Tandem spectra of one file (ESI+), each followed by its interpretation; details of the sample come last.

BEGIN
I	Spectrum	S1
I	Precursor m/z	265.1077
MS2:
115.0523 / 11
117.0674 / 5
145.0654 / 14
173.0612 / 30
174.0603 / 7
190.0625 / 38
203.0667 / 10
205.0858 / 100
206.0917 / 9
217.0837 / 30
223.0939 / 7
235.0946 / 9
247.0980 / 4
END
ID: Ion formula C14H17O5+; adduct and structure open. This scan alone may not settle the call. Estimated probability 0.96. Eluted at 3.5 min.
Assigned peaks: 145.0654 = C10H9O+ (loss of C4H8O4); 190.0625 = C11H10O3+•; 205.0858 = C12H13O3+ (loss of C2H4O2)

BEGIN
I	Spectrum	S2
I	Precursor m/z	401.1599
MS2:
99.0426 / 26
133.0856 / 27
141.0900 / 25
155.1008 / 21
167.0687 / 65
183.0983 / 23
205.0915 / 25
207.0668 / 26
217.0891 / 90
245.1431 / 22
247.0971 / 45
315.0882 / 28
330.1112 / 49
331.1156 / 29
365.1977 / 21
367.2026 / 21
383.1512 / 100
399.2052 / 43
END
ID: Low-mass fragments fit 133.0856 C6H13O3+. Possible markers: 133.0856 (polyethylene glycol unit). Eluted at 3.5 min.

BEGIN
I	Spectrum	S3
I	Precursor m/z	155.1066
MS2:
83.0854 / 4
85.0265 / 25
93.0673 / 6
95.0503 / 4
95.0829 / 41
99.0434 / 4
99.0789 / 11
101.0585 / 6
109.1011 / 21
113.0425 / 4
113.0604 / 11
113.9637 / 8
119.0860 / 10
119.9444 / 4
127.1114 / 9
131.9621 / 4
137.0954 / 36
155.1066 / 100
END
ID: C9H15O2+; most likely C9H14O2 as [M+H]+. No structure assigned. Class: Lactones. This scan alone may not settle the call. Estimated probability 0.92. Eluted at 3.5 min.
Assigned peaks: 83.0854 = C6H11+ (loss of C3H4O2); 99.0434 = C5H7O2+ (loss of C4H8); 101.0585 = C5H9O2+ (loss of C4H6); 109.1011 = C8H13+ (loss of CH2O2); 113.0604 = C6H9O2+ (loss of C3H6); 119.0860 = C9H11+ (loss of 2 H2O); 127.1114 = C8H15O+ (loss of CO); 137.0954 = C9H13O+ (loss of H2O); 155.1066 = C9H15O2+ (precursor)
Possible structures for C9H14O2 [M+H]+ (probability): Octahydrocoumarin, trans-(-)-, O=C1CCC2CCCCC2O1, p=30%; 5-pent-1-enyloxolan-2-one, CCCC=CC1CCC(=O)O1, p=16%; 5-(3-methylbut-1-enyl)oxolan-2-one, CC(C)C=CC1CCC(=O)O1, p=4%; 5-(2,2-dimethylcyclopropyl)oxolan-2-one, CC1(C)CC1C1CCC(=O)O1, p=3%; not listed, p=47%

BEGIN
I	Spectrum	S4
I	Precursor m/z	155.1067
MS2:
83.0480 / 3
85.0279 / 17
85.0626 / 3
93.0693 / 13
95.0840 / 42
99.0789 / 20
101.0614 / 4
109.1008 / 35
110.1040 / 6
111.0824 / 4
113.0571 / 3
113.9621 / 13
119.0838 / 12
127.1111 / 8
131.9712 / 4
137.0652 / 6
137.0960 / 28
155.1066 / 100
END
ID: Ion formula C9H15O2+; adduct and structure open. This scan alone may not settle the call. Eluted at 3.5 min.

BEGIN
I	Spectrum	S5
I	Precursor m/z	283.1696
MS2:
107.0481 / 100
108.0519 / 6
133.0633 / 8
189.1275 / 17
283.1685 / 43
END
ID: Ion formula C19H23O2+; adduct and structure open. This scan alone may not settle the call. Estimated probability 0.93. Eluted at 3.6 min.
Assigned peaks: 107.0481 = C7H7O+ (loss of C12H16O); 189.1275 = C13H17O+ (loss of C6H6O); 283.1685 = C19H23O2+ (precursor)

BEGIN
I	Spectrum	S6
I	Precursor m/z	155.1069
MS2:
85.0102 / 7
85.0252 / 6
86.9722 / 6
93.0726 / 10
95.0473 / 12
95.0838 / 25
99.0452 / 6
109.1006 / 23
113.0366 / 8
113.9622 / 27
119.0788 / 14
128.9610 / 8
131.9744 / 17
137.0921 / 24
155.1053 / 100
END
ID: Ion formula C9H15O2+; adduct and structure open. This scan alone may not settle the call. Eluted at 3.6 min.

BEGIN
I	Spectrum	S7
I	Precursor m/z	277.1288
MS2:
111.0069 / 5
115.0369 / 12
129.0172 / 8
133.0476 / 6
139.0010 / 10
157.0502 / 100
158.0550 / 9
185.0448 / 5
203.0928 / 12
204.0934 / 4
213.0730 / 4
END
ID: Tentatively Triethyl citrate, CCOC(=O)CC(O)(CC(=O)OCC)C(=O)OCC (C12H20O7, [M+H]+). This scan alone may not settle the call. Estimated probability 0.54. Eluted at 3.6 min.
Assigned peaks: 111.0069 = C5H3O3+ (loss of C7H18O4); 129.0172 = C5H5O4+ (loss of C7H16O3); 157.0502 = C7H9O4+ (loss of C5H12O3)
Possible structures for C12H20O7 [M+H]+ (probability): Triethyl citrate, CCOC(=O)CC(O)(CC(=O)OCC)C(=O)OCC, p=54%; not listed, p=46%

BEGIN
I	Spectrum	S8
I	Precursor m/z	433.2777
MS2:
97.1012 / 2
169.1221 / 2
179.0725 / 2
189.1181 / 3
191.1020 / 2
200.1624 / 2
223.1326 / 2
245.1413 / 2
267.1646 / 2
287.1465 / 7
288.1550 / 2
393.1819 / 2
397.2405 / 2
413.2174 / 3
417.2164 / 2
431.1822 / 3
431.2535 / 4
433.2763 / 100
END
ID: Low-mass fragments fit 169.1221 C10H17O2+, 97.1012 C7H13+. Eluted at 3.6 min.

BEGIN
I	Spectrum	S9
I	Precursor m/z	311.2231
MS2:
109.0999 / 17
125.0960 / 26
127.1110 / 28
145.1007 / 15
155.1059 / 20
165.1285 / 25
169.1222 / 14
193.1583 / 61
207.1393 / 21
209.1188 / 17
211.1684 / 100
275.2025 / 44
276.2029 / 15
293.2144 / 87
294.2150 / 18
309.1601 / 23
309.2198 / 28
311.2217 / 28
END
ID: Ion formula C18H31O4+; adduct and structure open. This scan alone may not settle the call. Eluted at 3.6 min.

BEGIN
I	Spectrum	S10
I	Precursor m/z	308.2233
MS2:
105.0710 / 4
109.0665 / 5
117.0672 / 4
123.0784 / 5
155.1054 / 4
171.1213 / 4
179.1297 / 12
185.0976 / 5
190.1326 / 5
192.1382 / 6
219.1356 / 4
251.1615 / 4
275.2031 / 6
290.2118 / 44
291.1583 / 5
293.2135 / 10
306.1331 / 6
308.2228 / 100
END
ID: C18H30NO3+; most likely C18H29NO3 as [M+H]+. No structure assigned. This scan alone may not settle the call. Estimated probability 0.72. Eluted at 3.6 min.
Assigned peaks: 155.1054 = C9H15O2+ (loss of C9H15NO); 179.1297 = C11H17NO+•; 192.1382 = C12H18NO+ (loss of C6H12O2); 290.2118 = C18H28NO2+ (loss of H2O); 308.2228 = C18H30NO3+ (precursor)
Possible structures for C18H29NO3 [M+H]+ (probability): O=C(O)CC1(CN2CC3(CCCCC3)CC2=O)CCCCC1, p=18%; not listed, p=82%

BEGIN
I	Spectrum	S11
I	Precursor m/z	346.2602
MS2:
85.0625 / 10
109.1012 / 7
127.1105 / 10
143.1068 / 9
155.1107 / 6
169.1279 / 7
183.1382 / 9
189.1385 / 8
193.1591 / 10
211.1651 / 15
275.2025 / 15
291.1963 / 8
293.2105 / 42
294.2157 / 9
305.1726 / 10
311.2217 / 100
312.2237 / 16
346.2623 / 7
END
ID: Ion formula probably C18H36NO5+. This scan alone may not settle the call. Estimated probability 0.90. Eluted at 3.6 min.
Assigned peaks: 109.1012 = C8H13+; 143.1068 = C8H15O2+; 183.1382 = C11H19O2+ (loss of C7H17NO3); 293.2105 = C18H29O3+ (loss of 2 H2O + NH3); 311.2217 = C18H31O4+ (loss of H2O + NH3); 346.2623 = C18H36NO5+ (precursor)

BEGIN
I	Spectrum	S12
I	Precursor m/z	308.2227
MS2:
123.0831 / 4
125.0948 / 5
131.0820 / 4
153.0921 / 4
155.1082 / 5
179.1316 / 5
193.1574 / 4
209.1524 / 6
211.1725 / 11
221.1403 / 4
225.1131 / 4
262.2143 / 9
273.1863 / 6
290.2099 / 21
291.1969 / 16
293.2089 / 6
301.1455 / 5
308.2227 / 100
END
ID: Ion formula probably C18H30NO3+. Eluted at 3.6 min.

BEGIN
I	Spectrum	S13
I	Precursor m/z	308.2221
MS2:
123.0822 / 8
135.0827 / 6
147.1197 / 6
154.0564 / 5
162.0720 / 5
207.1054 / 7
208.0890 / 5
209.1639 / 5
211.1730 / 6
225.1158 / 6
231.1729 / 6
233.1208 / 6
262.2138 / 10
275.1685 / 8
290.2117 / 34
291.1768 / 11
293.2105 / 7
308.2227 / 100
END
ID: C18H30NO3+; most likely C18H29NO3 as [M+H]+. No structure assigned. Eluted at 3.7 min.

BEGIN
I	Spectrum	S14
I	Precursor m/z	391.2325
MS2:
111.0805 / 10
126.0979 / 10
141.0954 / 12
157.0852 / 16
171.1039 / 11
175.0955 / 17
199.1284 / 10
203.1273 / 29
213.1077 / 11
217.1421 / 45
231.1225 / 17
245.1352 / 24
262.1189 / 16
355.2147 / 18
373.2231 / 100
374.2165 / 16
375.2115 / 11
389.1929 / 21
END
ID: Ion formula probably C19H35O8+. This scan alone may not settle the call. Estimated probability 0.75. Eluted at 3.7 min.
Assigned peaks: 111.0805 = C7H11O+; 157.0852 = C8H13O3+; 175.0955 = C8H15O4+; 203.1273 = C10H19O4+ (loss of C9H16O4); 217.1421 = C11H21O4+ (loss of C8H14O4); 231.1225 = C11H19O5+ (loss of C8H16O3); 373.2231 = C19H33O7+ (loss of H2O)
Possible structures for C19H34O8 [M+H]+ (probability): CCC(CC(C)C(=O)OCC(O)COC(=O)CCCCCCO)C(=O)OC, p=13%; not listed, p=87%

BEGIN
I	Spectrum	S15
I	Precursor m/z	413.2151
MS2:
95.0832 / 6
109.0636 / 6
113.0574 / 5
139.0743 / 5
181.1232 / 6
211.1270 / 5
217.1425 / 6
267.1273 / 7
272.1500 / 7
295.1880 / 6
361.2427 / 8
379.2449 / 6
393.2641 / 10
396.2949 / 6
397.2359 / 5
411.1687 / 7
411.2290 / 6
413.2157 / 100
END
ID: Ion formula probably C21H33O8+. This scan alone may not settle the call. Eluted at 3.7 min.

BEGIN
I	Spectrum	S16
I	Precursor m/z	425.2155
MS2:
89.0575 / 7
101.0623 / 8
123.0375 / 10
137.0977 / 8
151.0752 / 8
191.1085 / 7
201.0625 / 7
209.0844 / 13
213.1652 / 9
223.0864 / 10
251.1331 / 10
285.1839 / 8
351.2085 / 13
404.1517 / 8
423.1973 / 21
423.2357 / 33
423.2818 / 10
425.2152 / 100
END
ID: Unknown. Eluted at 3.7 min.

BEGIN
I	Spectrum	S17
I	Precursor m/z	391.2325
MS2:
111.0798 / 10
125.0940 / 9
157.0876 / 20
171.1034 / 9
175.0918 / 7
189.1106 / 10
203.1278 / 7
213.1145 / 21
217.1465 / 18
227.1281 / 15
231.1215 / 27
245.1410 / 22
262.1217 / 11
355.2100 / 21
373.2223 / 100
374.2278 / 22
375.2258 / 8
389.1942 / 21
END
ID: Ion formula probably C19H35O8+. This scan alone may not settle the call. Estimated probability 0.75. Eluted at 3.8 min.
Assigned peaks: 111.0798 = C7H11O+; 203.1278 = C10H19O4+ (loss of C9H16O4); 227.1281 = C12H19O4+ (loss of C7H16O4); 231.1215 = C11H19O5+ (loss of C8H16O3); 355.2100 = C19H31O6+ (loss of 2 H2O); 373.2223 = C19H33O7+ (loss of H2O)
Possible structures for C19H34O8 [M+H]+ (probability): CCC(CC(C)C(=O)OCC(O)COC(=O)CCCCCCO)C(=O)OC, p=13%; not listed, p=87%

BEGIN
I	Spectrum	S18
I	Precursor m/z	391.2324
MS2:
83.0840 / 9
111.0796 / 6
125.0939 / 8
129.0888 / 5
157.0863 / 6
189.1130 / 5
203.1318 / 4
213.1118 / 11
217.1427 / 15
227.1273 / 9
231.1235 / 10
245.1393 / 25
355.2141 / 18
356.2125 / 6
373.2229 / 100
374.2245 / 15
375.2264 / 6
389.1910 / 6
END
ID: Ion formula probably C19H35O8+. This scan alone may not settle the call. Estimated probability 0.75. Eluted at 3.8 min.
Assigned peaks: 111.0796 = C7H11O+; 157.0863 = C8H13O3+; 213.1118 = C11H17O4+ (loss of C8H18O4); 217.1427 = C11H21O4+ (loss of C8H14O4); 227.1273 = C12H19O4+ (loss of C7H16O4); 373.2229 = C19H33O7+ (loss of H2O)
Possible structures for C19H34O8 [M+H]+ (probability): CCC(CC(C)C(=O)OCC(O)COC(=O)CCCCCCO)C(=O)OC, p=13%; not listed, p=87%

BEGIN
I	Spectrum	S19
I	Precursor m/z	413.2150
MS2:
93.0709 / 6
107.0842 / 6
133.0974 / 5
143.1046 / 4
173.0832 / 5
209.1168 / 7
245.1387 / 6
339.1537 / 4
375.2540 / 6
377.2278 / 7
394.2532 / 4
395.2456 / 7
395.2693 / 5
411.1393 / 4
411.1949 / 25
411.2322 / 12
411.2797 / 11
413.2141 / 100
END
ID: Ion formula probably C21H33O8+. This scan alone may not settle the call. Eluted at 3.8 min.

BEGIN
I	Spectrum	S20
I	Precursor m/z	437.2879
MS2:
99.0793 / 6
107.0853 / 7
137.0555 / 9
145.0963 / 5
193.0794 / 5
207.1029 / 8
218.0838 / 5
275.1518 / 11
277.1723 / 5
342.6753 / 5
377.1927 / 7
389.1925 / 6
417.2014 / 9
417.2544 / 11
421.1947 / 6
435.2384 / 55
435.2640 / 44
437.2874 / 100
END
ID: Ion formula probably C25H41O6+. This scan alone may not settle the call. Eluted at 3.8 min.

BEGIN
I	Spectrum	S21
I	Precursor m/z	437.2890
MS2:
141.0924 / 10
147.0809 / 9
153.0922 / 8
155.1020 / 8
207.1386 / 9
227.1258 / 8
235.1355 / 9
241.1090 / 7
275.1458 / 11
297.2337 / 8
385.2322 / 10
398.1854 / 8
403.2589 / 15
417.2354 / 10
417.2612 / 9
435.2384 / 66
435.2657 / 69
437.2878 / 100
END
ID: Ion formula probably C25H41O6+. This scan alone may not settle the call. Eluted at 3.8 min.

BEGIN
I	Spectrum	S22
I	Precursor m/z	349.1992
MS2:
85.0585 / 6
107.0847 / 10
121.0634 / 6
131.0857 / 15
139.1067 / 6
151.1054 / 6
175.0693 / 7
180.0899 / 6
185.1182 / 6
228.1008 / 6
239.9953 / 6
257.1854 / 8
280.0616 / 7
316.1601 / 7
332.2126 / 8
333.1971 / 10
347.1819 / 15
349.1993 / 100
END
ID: Ion formula probably C18H30NaO5+. This scan alone may not settle the call. Eluted at 3.8 min.

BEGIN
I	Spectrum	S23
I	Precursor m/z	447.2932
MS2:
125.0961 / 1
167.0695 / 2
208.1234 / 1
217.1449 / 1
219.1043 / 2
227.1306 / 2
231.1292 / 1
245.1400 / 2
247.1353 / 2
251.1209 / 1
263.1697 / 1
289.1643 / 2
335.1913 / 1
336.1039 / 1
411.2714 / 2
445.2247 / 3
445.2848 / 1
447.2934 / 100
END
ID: Ion formula probably C21H44NaO8+. Another ion of the same compound would help confirm this. Eluted at 3.8 min.

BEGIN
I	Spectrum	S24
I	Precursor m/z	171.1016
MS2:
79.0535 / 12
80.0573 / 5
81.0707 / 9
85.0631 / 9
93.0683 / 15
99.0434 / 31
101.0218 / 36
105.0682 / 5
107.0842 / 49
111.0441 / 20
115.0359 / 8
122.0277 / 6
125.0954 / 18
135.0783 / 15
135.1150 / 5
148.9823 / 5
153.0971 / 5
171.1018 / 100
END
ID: Ion formula C9H15O3+; adduct and structure open. This scan alone may not settle the call. Eluted at 3.8 min.

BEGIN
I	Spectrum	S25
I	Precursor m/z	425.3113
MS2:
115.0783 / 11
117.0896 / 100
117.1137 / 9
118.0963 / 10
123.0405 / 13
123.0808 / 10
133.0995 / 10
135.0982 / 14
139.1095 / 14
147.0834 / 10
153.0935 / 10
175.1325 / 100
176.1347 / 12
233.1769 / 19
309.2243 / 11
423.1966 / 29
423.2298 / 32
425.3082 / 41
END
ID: Ion formula probably C21H45O8+. Eluted at 3.9 min.
